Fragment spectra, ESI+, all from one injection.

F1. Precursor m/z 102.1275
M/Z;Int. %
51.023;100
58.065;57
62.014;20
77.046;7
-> Likely formula C6H15N ([M+H]+, ion C6H16N+). Retention time: 4.1 min.

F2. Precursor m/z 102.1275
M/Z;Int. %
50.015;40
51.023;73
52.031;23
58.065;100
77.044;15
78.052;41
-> Likely Triethylamine, CCN(CC)CC (C6H15N, [M+H]+). Retention time: 4.2 min.

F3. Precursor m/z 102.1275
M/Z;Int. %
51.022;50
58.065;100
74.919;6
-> Likely Triethylamine, CCN(CC)CC (C6H15N, [M+H]+). Likely class: Organonitrogen compounds. Retention time: 4.2 min.
Peak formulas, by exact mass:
58.065 C3H8N+ (loss of C3H8)
Structure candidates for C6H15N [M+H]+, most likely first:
Triethylamine, CCN(CC)CC (0.76)
something else (0.24)

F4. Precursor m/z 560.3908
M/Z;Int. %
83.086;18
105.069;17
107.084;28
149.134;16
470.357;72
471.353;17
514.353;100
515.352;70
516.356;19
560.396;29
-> Precursor loses C2H6O to 514.353. By mass alone: 149.134 C11H17+, 83.086 C6H11+. No confident formula. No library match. Retention time: 4.2 min.

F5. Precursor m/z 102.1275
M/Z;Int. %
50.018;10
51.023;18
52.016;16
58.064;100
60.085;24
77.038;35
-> Composition C6H16N+; not identified further. A better scan would help confirm this. Retention time: 4.3 min.

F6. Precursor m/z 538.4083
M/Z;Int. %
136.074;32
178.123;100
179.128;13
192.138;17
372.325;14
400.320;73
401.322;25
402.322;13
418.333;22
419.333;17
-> No confident formula. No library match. Retention time: 4.3 min.

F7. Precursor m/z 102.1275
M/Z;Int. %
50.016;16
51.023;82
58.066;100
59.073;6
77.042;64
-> Likely formula C6H15N ([M+H]+, ion C6H16N+). Retention time: 4.3 min.

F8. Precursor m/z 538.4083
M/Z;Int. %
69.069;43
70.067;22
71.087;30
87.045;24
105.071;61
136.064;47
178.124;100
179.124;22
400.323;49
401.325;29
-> By mass alone: 105.071 C8H9+, 87.045 C4H7O2+, 69.069 C5H9+. No confident formula. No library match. Retention time: 4.3 min.

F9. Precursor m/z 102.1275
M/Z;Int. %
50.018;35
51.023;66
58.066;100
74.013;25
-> Likely formula C6H15N ([M+H]+, ion C6H16N+). Retention time: 4.3 min.

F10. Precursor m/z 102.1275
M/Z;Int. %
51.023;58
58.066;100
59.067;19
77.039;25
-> Likely Triethylamine, CCN(CC)CC (C6H15N, [M+H]+). Retention time: 4.3 min.

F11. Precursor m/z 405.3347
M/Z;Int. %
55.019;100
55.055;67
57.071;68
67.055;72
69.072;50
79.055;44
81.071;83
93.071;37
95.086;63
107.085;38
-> Composition C26H45O3+; not identified further. A better scan would help confirm this. Retention time: 4.3 min.
Peak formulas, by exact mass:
107.085 C8H11+
95.086 C7H11+
93.071 C7H9+
81.071 C6H9+
79.055 C6H7+
67.055 C5H7+
57.071 C4H9+
55.055 C4H7+
55.019 C3H3O+

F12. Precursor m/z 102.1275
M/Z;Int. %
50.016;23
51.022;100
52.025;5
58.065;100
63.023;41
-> Likely formula C6H15N ([M+H]+, ion C6H16N+). Retention time: 4.3 min.

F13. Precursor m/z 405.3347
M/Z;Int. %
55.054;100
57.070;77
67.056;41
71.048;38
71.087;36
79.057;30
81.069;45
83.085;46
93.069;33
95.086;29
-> Composition C26H45O3+; not identified further. A better scan would help confirm this. Retention time: 4.3 min.
Peak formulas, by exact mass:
95.086 C7H11+
93.069 C7H9+
83.085 C6H11+
81.069 C6H9+
71.087 C5H11+
71.048 C4H7O+
67.056 C5H7+
57.070 C4H9+
55.054 C4H7+

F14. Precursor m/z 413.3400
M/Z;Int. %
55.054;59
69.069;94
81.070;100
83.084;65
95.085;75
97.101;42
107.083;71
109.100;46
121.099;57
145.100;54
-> Likely formula C28H44O2 ([M+H]+, ion C28H45O2+). Retention time: 4.4 min.
Peak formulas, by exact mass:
145.100 C11H13+
109.100 C8H13+
97.101 C7H13+
95.085 C7H11+
83.084 C6H11+
81.070 C6H9+
69.069 C5H9+
55.054 C4H7+
Structure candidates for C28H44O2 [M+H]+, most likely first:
C=C(CCC(C)C1CCC2C3C(=O)C=C4CC(O)CCC4(C)C3CCC12C)C(C)C (0.17)
something else (0.83)

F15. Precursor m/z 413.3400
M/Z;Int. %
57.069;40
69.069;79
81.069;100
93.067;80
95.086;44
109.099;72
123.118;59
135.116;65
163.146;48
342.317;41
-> Likely formula C28H44O2 ([M+H]+, ion C28H45O2+). Retention time: 4.4 min.
Peak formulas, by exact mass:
163.146 C12H19+
135.116 C10H15+
123.118 C9H15+
95.086 C7H11+
81.069 C6H9+
69.069 C5H9+
57.069 C4H9+
Structure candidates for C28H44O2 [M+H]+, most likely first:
C=C(CCC(C)C1CCC2C3C(=O)C=C4CC(O)CCC4(C)C3CCC12C)C(C)C (0.17)
something else (0.83)

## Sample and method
Study organism: Marine sponges, algae and tunicates
Study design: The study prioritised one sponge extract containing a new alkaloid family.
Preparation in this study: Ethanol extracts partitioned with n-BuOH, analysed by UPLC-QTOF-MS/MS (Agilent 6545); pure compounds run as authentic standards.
Sample metadata: material: marine sponge n-BuOH extract; extract: n-BuOH partition of EtOH extract; method: UPLC-QTOF MS/MS, Agilent 6545
Data set: Marine Specimens Lab
